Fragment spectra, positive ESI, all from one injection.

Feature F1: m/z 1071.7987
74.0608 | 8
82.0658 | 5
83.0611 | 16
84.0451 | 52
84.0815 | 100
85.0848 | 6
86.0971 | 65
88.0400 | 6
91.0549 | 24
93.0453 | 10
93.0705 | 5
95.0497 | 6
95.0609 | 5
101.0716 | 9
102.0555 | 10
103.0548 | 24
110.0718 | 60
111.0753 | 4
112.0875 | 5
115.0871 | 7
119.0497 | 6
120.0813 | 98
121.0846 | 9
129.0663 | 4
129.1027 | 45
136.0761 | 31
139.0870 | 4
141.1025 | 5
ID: By mass alone: 120.0813 C8H10N+, 115.0871 C5H11N2O+, 110.0718 C5H8N3+, 103.0548 C8H7+, 102.0555 C4H8NO2+, 101.0716 C4H9N2O+, 95.0609 C5H7N2+, 95.0497 C6H7O+, 93.0453 C5H5N2+, 91.0549 C7H7+, 88.0400 C3H6NO2+, 86.0971 C5H12N+, 84.0815 C5H10N+, 84.0451 C4H6NO+, 83.0611 C4H7N2+, 74.0608 C3H8NO+. Formula: undetermined. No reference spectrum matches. Retention 2.5 min.

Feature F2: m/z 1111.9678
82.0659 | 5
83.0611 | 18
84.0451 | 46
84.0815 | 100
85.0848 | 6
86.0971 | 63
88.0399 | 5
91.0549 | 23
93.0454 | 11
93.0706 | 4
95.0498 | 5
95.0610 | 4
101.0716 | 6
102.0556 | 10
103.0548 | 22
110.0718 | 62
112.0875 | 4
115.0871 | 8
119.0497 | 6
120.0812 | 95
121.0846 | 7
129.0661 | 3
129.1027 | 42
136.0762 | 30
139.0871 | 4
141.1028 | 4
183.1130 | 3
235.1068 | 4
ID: By mass alone: 120.0812 C8H10N+, 115.0871 C5H11N2O+, 110.0718 C5H8N3+, 103.0548 C8H7+, 102.0556 C4H8NO2+, 101.0716 C4H9N2O+, 93.0454 C5H5N2+, 91.0549 C7H7+, 88.0399 C3H6NO2+, 86.0971 C5H12N+, 84.0815 C5H10N+, 84.0451 C4H6NO+, 83.0611 C4H7N2+, 82.0659 C5H8N+. Formula: undetermined. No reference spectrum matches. Retention 2.5 min.

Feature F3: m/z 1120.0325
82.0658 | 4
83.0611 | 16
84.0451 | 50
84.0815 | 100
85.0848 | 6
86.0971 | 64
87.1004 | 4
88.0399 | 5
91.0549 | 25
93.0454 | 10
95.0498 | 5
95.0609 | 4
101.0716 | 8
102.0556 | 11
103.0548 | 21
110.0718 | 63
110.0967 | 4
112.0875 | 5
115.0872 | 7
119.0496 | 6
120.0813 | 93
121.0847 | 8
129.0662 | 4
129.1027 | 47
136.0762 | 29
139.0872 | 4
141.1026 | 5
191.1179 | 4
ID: By mass alone: 136.0762 C8H10NO+, 120.0813 C8H10N+, 115.0872 C5H11N2O+, 110.0718 C5H8N3+, 103.0548 C8H7+, 102.0556 C4H8NO2+, 101.0716 C4H9N2O+, 93.0454 C5H5N2+, 91.0549 C7H7+, 88.0399 C3H6NO2+, 86.0971 C5H12N+, 84.0815 C5H10N+, 84.0451 C4H6NO+, 83.0611 C4H7N2+. Formula: undetermined. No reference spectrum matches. Retention 2.5 min.

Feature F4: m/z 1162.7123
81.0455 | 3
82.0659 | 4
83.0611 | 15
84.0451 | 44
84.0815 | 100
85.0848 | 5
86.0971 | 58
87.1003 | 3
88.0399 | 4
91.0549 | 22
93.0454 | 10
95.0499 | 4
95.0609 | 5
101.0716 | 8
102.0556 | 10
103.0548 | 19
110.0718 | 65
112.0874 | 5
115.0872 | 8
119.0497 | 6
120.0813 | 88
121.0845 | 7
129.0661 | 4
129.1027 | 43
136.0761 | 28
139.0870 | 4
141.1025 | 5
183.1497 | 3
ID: By mass alone: 120.0813 C8H10N+, 115.0872 C5H11N2O+, 110.0718 C5H8N3+, 103.0548 C8H7+, 102.0556 C4H8NO2+, 101.0716 C4H9N2O+, 93.0454 C5H5N2+, 91.0549 C7H7+, 86.0971 C5H12N+, 84.0815 C5H10N+, 84.0451 C4H6NO+, 83.0611 C4H7N2+. Formula: undetermined. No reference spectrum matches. Retention 2.5 min.

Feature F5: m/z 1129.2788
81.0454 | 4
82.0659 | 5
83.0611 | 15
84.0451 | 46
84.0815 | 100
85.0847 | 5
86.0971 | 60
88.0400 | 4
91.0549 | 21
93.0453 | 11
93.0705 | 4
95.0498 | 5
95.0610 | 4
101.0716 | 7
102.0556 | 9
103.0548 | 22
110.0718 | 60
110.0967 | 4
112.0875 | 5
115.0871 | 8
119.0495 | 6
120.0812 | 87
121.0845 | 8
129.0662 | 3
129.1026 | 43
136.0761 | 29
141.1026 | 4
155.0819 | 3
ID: By mass alone: 120.0812 C8H10N+, 115.0871 C5H11N2O+, 110.0718 C5H8N3+, 103.0548 C8H7+, 102.0556 C4H8NO2+, 101.0716 C4H9N2O+, 95.0498 C6H7O+, 93.0453 C5H5N2+, 91.0549 C7H7+, 86.0971 C5H12N+, 84.0815 C5H10N+, 84.0451 C4H6NO+, 83.0611 C4H7N2+. Formula: undetermined. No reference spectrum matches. Retention 2.5 min.

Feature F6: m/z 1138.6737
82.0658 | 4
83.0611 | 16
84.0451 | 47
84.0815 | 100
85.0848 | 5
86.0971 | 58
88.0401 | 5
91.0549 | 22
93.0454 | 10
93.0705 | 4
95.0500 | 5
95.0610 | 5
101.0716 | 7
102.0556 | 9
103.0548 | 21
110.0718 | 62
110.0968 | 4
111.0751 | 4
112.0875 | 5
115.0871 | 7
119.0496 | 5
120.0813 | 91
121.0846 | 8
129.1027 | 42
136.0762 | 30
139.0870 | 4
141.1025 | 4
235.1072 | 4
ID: By mass alone: 136.0762 C8H10NO+, 120.0813 C8H10N+, 115.0871 C5H11N2O+, 112.0875 C5H10N3+, 110.0718 C5H8N3+, 103.0548 C8H7+, 102.0556 C4H8NO2+, 101.0716 C4H9N2O+, 93.0454 C5H5N2+, 91.0549 C7H7+, 88.0401 C3H6NO2+, 86.0971 C5H12N+, 84.0815 C5H10N+, 84.0451 C4H6NO+, 83.0611 C4H7N2+. Formula: undetermined. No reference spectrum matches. Retention 2.5 min.

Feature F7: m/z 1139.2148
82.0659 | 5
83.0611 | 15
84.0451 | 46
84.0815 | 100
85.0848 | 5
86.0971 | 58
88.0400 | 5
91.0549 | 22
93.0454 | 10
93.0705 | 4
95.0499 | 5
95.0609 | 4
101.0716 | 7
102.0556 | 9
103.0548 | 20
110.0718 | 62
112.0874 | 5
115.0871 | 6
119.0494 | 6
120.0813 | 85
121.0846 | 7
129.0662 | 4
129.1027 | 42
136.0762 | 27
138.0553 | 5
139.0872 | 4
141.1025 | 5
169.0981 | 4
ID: By mass alone: 120.0813 C8H10N+, 115.0871 C5H11N2O+, 112.0874 C5H10N3+, 110.0718 C5H8N3+, 103.0548 C8H7+, 102.0556 C4H8NO2+, 101.0716 C4H9N2O+, 93.0454 C5H5N2+, 91.0549 C7H7+, 88.0400 C3H6NO2+, 86.0971 C5H12N+, 84.0815 C5H10N+, 84.0451 C4H6NO+, 83.0611 C4H7N2+. Formula: undetermined. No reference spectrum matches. Retention 2.5 min.

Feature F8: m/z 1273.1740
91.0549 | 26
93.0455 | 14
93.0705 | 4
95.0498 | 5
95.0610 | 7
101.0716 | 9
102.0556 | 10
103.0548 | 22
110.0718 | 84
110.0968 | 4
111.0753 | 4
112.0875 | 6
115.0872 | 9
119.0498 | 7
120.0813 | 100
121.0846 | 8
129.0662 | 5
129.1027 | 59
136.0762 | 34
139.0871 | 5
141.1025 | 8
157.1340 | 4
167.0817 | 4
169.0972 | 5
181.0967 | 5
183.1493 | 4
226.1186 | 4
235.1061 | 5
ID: By mass alone: 136.0762 C8H10NO+, 120.0813 C8H10N+, 115.0872 C5H11N2O+, 112.0875 C5H10N3+, 110.0718 C5H8N3+, 103.0548 C8H7+, 102.0556 C4H8NO2+, 101.0716 C4H9N2O+, 95.0610 C5H7N2+, 93.0455 C5H5N2+, 91.0549 C7H7+. Formula: undetermined. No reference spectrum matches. Retention 2.5 min.

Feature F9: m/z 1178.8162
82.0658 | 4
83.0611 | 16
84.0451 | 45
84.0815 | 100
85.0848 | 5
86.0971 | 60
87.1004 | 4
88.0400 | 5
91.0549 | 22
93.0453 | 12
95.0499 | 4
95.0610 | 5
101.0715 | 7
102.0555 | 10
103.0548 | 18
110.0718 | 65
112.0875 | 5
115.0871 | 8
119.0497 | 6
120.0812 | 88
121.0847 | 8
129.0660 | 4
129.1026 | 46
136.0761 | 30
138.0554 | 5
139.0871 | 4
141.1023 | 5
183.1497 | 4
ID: By mass alone: 120.0812 C8H10N+, 115.0871 C5H11N2O+, 110.0718 C5H8N3+, 103.0548 C8H7+, 102.0555 C4H8NO2+, 101.0715 C4H9N2O+, 95.0610 C5H7N2+, 93.0453 C5H5N2+, 91.0549 C7H7+, 86.0971 C5H12N+, 84.0815 C5H10N+, 84.0451 C4H6NO+, 83.0611 C4H7N2+. Formula: undetermined. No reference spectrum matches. Retention 2.5 min.

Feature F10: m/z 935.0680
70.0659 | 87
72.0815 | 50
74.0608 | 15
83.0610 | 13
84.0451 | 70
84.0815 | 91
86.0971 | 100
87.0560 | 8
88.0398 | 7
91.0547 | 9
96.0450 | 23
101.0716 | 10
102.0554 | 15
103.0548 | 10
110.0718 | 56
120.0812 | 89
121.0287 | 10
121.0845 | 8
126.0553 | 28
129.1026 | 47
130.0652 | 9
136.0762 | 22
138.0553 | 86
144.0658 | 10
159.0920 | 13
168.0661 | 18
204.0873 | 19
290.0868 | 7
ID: By mass alone: 159.0920 C10H11N2+, 144.0658 C6H10NO3+, 130.0652 C9H8N+, 120.0812 C8H10N+, 110.0718 C5H8N3+, 103.0548 C8H7+, 102.0554 C4H8NO2+, 101.0716 C4H9N2O+, 96.0450 C5H6NO+, 91.0547 C7H7+, 88.0398 C3H6NO2+, 87.0560 C3H7N2O+, 86.0971 C5H12N+, 84.0815 C5H10N+, 84.0451 C4H6NO+, 83.0610 C4H7N2+, 74.0608 C3H8NO+, 72.0815 C4H10N+, 70.0659 C4H8N+. Formula: undetermined. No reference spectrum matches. Retention 2.5 min.

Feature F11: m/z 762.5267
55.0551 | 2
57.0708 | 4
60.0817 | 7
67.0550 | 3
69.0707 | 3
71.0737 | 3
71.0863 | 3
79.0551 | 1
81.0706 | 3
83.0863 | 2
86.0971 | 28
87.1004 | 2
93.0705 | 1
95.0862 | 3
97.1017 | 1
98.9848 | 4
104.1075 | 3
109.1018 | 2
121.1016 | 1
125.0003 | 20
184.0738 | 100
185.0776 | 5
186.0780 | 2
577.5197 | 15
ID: Probably PS 34:1, C40H76NO10P, as [M+H]+. Retention 3.2 min.
Peak assignments: 60.0817 = C3H10N+; 86.0971 = C5H12N+; 125.0003 = C2H6O4P+; 184.0738 = C5H15NO4P+; 577.5197 = C37H69O4+ (C3H8NO6P lost)

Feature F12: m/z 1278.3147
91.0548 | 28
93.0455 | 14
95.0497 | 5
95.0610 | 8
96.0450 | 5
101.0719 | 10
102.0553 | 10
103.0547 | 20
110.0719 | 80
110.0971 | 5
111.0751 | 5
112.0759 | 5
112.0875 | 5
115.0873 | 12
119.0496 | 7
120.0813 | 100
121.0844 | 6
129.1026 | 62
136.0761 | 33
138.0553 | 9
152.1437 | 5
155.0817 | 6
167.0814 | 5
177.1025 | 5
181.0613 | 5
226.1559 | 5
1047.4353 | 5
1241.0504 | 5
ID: By mass alone: 120.0813 C8H10N+, 115.0873 C5H11N2O+, 112.0875 C5H10N3+, 110.0719 C5H8N3+, 103.0547 C8H7+, 102.0553 C4H8NO2+, 101.0719 C4H9N2O+, 96.0450 C5H6NO+, 95.0610 C5H7N2+, 93.0455 C5H5N2+, 91.0548 C7H7+. Formula: undetermined. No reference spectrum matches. Retention 6.0 min.

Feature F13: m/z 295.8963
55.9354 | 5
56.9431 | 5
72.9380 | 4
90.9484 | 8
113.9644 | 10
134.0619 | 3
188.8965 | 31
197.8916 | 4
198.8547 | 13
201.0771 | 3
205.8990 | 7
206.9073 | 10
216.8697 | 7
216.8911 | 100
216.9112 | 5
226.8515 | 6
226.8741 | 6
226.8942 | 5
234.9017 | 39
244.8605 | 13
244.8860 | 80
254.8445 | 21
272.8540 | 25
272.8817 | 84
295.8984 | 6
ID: Likely inorganic or metal-containing ion. Retention 7.0 min.

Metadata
Mass spectrometer: Q Exactive Plus
Run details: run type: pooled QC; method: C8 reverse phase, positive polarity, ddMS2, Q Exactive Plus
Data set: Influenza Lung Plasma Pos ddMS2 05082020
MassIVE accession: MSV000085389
